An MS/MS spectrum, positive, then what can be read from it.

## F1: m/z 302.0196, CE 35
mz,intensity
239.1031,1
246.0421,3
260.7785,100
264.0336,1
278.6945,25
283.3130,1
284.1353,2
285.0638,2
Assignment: Likely inorganic or metal-containing ion. Confidence 0.80. Elutes at 24.8 min.

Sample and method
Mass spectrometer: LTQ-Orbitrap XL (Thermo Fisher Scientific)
Run details: a blank or control run
Data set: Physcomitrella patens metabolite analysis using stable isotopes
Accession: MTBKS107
